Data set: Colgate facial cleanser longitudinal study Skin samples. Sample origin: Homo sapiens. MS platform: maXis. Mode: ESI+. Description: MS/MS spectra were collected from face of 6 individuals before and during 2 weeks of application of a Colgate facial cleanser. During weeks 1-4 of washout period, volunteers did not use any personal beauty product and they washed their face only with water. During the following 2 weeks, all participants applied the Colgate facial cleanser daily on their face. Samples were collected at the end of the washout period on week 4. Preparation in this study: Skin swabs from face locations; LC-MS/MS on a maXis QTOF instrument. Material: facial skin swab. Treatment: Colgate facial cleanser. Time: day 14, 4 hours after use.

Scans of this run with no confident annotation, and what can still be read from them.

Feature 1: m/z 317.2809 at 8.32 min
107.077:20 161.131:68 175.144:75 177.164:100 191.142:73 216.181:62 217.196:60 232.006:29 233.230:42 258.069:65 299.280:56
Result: Ion formula C22H37O+; adduct and structure open. This scan alone may not settle the call.

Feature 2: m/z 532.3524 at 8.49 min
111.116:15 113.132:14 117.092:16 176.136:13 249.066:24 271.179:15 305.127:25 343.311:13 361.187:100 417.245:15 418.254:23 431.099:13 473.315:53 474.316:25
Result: Small ions: 117.092 C6H13O2+, 113.132 C8H17+, 111.116 C8H15+. No formula scored well. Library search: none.

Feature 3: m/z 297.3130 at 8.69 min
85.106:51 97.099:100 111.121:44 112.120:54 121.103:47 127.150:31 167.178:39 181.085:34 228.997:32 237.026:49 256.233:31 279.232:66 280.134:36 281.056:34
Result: Ion formula C20H41O+; adduct and structure open. This scan alone may not settle the call. Some main peaks are unassigned, so the spectrum may be mixed.

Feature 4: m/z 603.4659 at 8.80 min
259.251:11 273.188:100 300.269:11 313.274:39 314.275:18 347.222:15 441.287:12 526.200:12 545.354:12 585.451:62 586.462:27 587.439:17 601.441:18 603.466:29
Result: Best ion formula, uncertain: C37H63O6+. This scan alone may not settle the call.

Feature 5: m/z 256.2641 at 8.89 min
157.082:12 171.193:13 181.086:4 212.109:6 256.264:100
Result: Best ion formula, uncertain: C16H34NO+. This scan alone may not settle the call.

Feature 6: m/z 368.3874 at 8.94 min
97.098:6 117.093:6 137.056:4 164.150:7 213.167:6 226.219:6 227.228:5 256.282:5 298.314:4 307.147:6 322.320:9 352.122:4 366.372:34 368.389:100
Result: Best ion formula, uncertain: C24H50NO+.

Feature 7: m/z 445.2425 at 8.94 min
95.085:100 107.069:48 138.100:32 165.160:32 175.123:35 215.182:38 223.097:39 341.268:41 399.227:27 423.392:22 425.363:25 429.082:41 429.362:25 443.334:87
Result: Small ions: 107.069 C4H11O3+, 95.085 C7H11+. No formula scored well. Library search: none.

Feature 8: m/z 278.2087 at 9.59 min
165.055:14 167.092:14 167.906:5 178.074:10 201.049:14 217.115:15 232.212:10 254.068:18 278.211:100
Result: Best ion formula, uncertain: C17H28NO2+. This scan alone may not settle the call.

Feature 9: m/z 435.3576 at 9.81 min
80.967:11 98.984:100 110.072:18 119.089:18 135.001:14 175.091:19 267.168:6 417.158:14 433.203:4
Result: [M+H]+ of C24H51O4P; best candidate, uncertain: Tris(2-ethylhexyl)phosphate, CCCCC(CC)COP(=O)(OCC(CC)CCCC)OCC(CC)CCCC. Likely class: Organic phosphoric acids and derivatives.
Peak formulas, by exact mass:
  98.984 H4O4P+
Structure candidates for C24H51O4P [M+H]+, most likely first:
  0.53 Tris(2-ethylhexyl)phosphate, CCCCC(CC)COP(=O)(OCC(CC)CCCC)OCC(CC)CCCC
  0.05 didodecyl hydrogen phosphate, CCCCCCCCCCCCOP(=O)(O)OCCCCCCCCCCCC
  0.03 trioctyl phosphate, CCCCCCCCOP(=O)(OCCCCCCCC)OCCCCCCCC
  0.39 not listed

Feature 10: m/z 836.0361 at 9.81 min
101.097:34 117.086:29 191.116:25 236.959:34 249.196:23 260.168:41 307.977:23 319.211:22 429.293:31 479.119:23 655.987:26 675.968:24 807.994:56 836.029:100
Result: Small ions: 101.097 C6H13O+. No formula scored well. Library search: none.
